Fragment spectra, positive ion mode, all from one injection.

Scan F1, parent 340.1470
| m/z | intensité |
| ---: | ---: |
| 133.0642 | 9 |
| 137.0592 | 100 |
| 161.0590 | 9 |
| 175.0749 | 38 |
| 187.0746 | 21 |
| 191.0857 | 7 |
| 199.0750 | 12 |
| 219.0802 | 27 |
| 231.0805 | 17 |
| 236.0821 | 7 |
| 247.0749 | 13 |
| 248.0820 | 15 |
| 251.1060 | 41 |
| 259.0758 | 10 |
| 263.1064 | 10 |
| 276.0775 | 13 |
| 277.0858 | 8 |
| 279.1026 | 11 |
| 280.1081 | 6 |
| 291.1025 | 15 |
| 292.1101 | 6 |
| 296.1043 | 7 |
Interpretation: Low-mass fragments fit 137.0592 C8H9O2+, 133.0642 C9H9O+. Formula candidates: C20H23NO2P+ (76% of fragment height). Retention 10.3 min.

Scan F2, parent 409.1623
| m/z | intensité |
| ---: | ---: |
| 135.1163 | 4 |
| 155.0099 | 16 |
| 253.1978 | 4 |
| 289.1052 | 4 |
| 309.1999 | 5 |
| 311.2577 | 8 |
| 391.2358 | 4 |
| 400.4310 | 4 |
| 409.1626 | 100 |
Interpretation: Best ion formula, uncertain: C22H26NaO6+. This ion alone may not settle the call. Retention 13.5 min.

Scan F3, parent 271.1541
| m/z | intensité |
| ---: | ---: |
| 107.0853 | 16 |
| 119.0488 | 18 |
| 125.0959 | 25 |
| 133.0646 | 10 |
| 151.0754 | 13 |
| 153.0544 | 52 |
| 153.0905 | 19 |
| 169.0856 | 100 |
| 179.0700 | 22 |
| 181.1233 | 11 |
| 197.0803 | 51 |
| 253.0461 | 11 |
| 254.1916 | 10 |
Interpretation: C14H23O5+; most likely C14H22O5 as [M+H]+. No structure assigned. Estimated probability 0.80. Retention 12.7 min.
Peak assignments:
107.0853 C8H11+
119.0488 C8H7O+
125.0959 C8H13O+
133.0646 C9H9O+
151.0754 C9H11O2+
153.0544 C8H9O3+
153.0905 C9H13O2+
169.0856 C9H13O3+
197.0803 C10H13O4+

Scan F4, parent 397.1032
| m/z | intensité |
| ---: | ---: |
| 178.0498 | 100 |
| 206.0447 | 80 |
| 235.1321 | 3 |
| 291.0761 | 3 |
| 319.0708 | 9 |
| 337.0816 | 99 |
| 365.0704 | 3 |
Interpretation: Losses from the precursor: C2H4O2 to 337.0816. Formula candidates: C20H17N2O7+ (83% of fragment height). The first would be C20H16N2O7 as [M+H]+. Assuming C20H17N2O7+: fragment formulas: 337.0816 C18H13N2O5+, 319.0708 C18H11N2O4+, 206.0447 C10H8NO4+, 178.0498 C9H8NO3+. Retention 10.1 min.

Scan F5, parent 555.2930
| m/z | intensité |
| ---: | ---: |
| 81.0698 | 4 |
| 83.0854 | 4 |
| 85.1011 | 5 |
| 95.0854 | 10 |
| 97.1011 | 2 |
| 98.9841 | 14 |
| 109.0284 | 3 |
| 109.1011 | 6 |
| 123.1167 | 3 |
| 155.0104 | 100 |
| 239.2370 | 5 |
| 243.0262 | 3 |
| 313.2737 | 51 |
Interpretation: Likely the lipid LPI 16:0 (C25H49O12P, [M+H-H2O]+). Estimated probability 0.82. Retention 14.2 min.
Peak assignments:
85.1011 C6H13+
95.0854 C7H11+
98.9841 H4O4P+
109.1011 C8H13+
155.0104 C3H8O5P+
239.2370 C16H31O+
313.2737 C19H37O3+

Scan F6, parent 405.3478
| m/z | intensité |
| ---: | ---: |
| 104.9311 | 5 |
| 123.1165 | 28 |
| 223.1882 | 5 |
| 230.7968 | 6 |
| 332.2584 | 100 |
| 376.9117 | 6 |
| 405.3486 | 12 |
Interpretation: Best ion formula, uncertain: C25H45N2O2+. Estimated probability 0.84. Retention 14.2 min.
Peak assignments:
123.1165 C9H15+
332.2584 C21H34NO2+
405.3486 C25H45N2O2+ (precursor)
Ranked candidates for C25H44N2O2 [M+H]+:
CCCCCCCCCC=CCC1CC(=O)N(C2CC(C)(C)NC(C)(C)C2)C1=O 0.20
CCCCCCCCCCC=CC1CC(=O)N(C2CC(C)(C)NC(C)(C)C2)C1=O 0.04
CCCCCCCCC=CCCC1CC(=O)N(C2CC(C)(C)NC(C)(C)C2)C1=O 0.03
other 0.73

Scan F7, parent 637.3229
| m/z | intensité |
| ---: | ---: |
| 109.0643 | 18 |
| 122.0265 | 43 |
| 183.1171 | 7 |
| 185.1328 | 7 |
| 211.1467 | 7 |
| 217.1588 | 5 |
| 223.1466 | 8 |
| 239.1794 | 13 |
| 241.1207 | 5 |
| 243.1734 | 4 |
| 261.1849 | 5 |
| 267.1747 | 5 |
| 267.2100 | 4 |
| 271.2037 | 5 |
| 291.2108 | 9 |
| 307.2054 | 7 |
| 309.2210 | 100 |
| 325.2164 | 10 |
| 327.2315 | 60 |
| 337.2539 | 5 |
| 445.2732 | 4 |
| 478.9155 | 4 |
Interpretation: Best ion formula, uncertain: C33H50NO9S+. The selected precursor is its M+1 isotope peak. Estimated probability 0.56. Retention 10.7 min.

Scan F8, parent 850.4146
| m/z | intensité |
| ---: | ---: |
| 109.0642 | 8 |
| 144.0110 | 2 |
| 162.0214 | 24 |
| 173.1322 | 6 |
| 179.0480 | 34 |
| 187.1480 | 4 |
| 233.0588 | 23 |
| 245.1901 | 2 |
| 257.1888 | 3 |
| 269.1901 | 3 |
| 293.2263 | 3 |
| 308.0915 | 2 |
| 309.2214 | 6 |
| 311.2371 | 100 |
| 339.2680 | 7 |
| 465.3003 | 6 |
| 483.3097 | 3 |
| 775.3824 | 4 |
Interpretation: Low-mass fragments fit 173.1322 C13H17+, 109.0642 C7H9O+. Retention 12.2 min.

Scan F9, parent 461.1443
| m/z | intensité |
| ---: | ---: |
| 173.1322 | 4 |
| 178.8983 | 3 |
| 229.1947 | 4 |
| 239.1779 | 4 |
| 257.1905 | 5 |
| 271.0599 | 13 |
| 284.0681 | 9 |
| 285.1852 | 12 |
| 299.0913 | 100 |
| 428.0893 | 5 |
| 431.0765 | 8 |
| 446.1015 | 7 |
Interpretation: C23H25O10+; most likely C23H24O10 as [M+H]+. No structure assigned. Estimated probability 0.80. Retention 10.6 min.
Peak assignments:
173.1322 C13H17+
271.0599 C15H11O5+
299.0913 C17H15O5+

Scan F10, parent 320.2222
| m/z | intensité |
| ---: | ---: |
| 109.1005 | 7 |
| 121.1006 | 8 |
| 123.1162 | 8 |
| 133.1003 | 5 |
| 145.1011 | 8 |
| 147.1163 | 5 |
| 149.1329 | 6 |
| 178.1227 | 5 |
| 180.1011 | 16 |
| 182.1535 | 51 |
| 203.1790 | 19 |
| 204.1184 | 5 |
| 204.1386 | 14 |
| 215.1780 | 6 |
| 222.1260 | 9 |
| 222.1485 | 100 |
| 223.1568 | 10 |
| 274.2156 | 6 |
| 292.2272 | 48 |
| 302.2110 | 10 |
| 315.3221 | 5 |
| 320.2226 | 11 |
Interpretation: C19H30NO3+; most likely C19H29NO3 as [M+H]+. No structure assigned. Estimated probability 0.84. Retention 15.5 min.
Peak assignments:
109.1005 C8H13+
121.1006 C9H13+
123.1162 C9H15+
133.1003 C10H13+
145.1011 C11H13+
147.1163 C11H15+
149.1329 C11H17+
178.1227 C11H16NO+
180.1011 C10H14NO2+
182.1535 C11H20NO+
203.1790 C15H23+
204.1386 C13H18NO+
215.1780 C16H23+
222.1485 C13H20NO2+
274.2156 C18H28NO+
292.2272 C18H30NO2+
302.2110 C19H28NO2+
320.2226 C19H30NO3+ (precursor)
Ranked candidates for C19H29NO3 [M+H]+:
cinnabaramide C, CCCCCCC1C(=O)NC2(CC3C=CCCC3)C(=O)OC12C 0.21
CCCC1(O)C(CC=C(C)CC=CC(C)C)=NC(=O)C(C)=C1O 0.12
Iromycin E, CCCC1=C(CC=C(C)CC=CC(C)C)N=C(O)C(C)(O)C1=O 0.09
other 0.58

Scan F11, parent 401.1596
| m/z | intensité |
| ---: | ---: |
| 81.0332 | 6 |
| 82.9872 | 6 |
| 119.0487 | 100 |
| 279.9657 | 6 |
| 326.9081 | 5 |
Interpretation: Best ion formula, uncertain: C22H25O7+. Estimated probability 0.86. Retention 11.8 min.
Peak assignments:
81.0332 C5H5O+
119.0487 C8H7O+

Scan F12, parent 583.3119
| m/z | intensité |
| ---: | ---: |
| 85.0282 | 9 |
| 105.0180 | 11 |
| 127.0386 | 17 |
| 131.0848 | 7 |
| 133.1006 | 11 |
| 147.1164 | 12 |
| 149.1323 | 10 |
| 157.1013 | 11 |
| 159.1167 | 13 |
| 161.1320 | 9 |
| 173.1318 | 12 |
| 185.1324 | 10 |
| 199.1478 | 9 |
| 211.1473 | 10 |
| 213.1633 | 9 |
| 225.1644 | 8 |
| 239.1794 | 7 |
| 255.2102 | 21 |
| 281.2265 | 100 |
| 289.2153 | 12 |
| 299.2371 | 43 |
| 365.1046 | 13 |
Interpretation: C30H47O11+; most likely C30H46O11 as [M+H]+. No structure assigned. Estimated probability 0.79. Retention 10.9 min.
Peak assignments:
85.0282 C4H5O2+
105.0180 C3H5O4+
127.0386 C6H7O3+
131.0848 C10H11+
133.1006 C10H13+
147.1164 C11H15+
149.1323 C11H17+
157.1013 C12H13+
159.1167 C12H15+
161.1320 C12H17+
173.1318 C13H17+
185.1324 C14H17+
199.1478 C15H19+
211.1473 C16H19+
213.1633 C16H21+
239.1794 C18H23+
255.2102 C19H27+
281.2265 C21H29+
289.2153 C19H29O2+
299.2371 C21H31O+

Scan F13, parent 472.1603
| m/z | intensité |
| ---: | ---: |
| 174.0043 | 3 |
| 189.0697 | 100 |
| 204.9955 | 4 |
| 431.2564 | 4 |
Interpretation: Best ion formula, uncertain: C24H26NO9+. This ion alone may not settle the call. Estimated probability 0.60. Retention 11.5 min.
Peak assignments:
189.0697 C15H9+

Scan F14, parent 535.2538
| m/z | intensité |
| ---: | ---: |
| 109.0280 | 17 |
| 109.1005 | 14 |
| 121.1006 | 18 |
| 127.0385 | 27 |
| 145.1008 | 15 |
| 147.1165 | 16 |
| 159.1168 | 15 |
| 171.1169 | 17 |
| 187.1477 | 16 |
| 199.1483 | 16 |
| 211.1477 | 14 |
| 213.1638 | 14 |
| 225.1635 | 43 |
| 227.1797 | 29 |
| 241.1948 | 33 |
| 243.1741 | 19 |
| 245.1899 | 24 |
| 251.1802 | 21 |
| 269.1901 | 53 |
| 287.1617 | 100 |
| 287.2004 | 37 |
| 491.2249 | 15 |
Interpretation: Best ion formula, uncertain: C28H39O10+. Estimated probability 0.71. Retention 11.1 min.
Peak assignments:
109.0280 C6H5O2+
109.1005 C8H13+
121.1006 C9H13+
127.0385 C6H7O3+
145.1008 C11H13+
147.1165 C11H15+
159.1168 C12H15+
171.1169 C13H15+
187.1477 C14H19+
199.1483 C15H19+
211.1477 C16H19+
213.1638 C16H21+
225.1635 C17H21+
227.1797 C17H23+
241.1948 C18H25+
243.1741 C17H23O+
245.1899 C17H25O+
269.1901 C19H25O+
287.2004 C19H27O2+
491.2249 C26H35O9+

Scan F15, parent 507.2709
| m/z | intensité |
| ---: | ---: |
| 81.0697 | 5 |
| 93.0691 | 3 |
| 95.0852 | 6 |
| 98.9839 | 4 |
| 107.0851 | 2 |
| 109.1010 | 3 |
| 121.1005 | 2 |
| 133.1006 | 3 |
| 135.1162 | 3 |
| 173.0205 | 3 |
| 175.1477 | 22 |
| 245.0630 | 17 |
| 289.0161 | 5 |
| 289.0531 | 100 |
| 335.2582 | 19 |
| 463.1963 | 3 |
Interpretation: Low-mass fragments fit 95.0852 C7H11+, 81.0697 C6H9+. Retention 11.6 min.

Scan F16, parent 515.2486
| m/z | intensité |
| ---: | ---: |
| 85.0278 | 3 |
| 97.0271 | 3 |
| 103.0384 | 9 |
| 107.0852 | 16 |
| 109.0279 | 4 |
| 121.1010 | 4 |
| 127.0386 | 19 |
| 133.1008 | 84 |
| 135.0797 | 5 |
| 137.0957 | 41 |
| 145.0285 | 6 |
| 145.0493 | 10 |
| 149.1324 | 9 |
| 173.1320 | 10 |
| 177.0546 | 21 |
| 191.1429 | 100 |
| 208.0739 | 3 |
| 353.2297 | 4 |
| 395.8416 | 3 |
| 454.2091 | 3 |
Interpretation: C25H39O11+; most likely C25H38O11 as [M+H]+. No structure assigned. Estimated probability 0.86. Retention 10.2 min.
Peak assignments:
103.0384 C4H7O3+
107.0852 C8H11+
127.0386 C6H7O3+
133.1008 C10H13+
135.0797 C9H11O+
137.0957 C9H13O+
145.0285 C9H5O2+
145.0493 C6H9O4+
149.1324 C11H17+
173.1320 C13H17+
177.0546 C10H9O3+
191.1429 C13H19O+
Ranked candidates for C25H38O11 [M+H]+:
CC1=CC(=O)CC(C)(C)C1C=CC(C)OC1OC(COC(=O)CC(C)(O)CC(=O)O)C(O)C(O)C1O (in silico) 0.09
CC1=CC(=O)CC(C)(C)C1C=CC(C)OC1OC(CO)C(O)C(OC(=O)CC(C)(O)CC(=O)O)C1O (in silico) 0.07
other 0.84

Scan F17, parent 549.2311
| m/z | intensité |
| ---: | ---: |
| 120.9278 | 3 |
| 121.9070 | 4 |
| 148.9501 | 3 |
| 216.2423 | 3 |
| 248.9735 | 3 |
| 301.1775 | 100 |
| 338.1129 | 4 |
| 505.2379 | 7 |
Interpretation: Best ion formula, uncertain: C26H38NaO11+. Estimated probability 0.51. Retention 12.6 min.
Peak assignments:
301.1775 C17H26NaO3+

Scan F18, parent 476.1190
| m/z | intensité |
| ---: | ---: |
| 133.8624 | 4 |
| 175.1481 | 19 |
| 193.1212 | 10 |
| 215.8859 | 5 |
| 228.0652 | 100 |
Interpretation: Best ion formula, uncertain: C22H22NO11+. Estimated probability 0.54. Retention 10.4 min.
Peak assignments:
193.1212 C12H17O2+
228.0652 C13H10NO3+

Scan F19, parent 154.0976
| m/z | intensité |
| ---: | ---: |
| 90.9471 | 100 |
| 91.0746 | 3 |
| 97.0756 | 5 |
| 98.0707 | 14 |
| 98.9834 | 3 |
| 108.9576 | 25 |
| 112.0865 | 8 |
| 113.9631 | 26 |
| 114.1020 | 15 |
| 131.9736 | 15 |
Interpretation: Best ion formula, uncertain: C7H12N3O+. Much of the strong signal is not assigned to this ion. Retention 15.8 min.

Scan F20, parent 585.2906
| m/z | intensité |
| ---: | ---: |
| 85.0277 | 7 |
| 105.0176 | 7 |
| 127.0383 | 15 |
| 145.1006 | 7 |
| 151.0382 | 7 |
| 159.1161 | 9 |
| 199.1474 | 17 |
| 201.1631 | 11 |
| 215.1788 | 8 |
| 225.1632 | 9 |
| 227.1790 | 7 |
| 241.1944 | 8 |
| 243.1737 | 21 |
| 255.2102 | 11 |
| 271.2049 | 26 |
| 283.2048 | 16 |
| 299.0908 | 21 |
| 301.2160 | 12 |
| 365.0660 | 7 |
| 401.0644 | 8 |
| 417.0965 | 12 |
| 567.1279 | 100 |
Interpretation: The ion is C29H45O12+. Estimated probability 0.95. Retention 11.4 min.
Peak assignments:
85.0277 C4H5O2+
105.0176 C3H5O4+
127.0383 C6H7O3+
145.1006 C11H13+
151.0382 C8H7O3+
159.1161 C12H15+
199.1474 C15H19+
201.1631 C15H21+
215.1788 C16H23+
225.1632 C17H21+
227.1790 C17H23+
241.1944 C18H25+
243.1737 C17H23O+
255.2102 C19H27+
271.2049 C19H27O+
283.2048 C20H27O+
299.0908 C17H15O5+
301.2160 C20H29O2+

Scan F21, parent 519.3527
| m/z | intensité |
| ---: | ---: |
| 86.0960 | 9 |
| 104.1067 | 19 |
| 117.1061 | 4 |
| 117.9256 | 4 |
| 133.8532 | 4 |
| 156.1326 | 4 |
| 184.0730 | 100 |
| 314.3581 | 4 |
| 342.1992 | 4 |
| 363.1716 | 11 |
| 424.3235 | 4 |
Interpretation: Low-mass fragments fit 104.1067 C5H14NO+, 86.0960 C5H12N+. Commonly read as 104.1067 (choline), though other structures fit. Retention 15.4 min.

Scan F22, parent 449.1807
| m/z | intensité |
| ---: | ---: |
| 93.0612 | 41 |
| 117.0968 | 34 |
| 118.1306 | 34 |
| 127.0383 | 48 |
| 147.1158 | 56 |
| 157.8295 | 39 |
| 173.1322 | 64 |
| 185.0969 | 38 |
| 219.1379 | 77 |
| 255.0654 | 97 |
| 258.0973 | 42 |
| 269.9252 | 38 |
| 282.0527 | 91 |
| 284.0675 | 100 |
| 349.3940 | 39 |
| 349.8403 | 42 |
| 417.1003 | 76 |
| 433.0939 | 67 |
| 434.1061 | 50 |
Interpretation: Best ion formula, uncertain: C23H29O9+. Retention 11.7 min.

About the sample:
Sample origin: Sorghum bicolor
Acquired on: Orbitrap Fusion
Preparation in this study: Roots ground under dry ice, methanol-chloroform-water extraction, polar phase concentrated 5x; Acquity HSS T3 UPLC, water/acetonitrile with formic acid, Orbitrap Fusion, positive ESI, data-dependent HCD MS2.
Sample: strain: accession PI29; material: root; method: HSS T3 reversed-phase LC, positive ESI, Orbitrap Fusion
Title: Sorghum Root Metabolomics
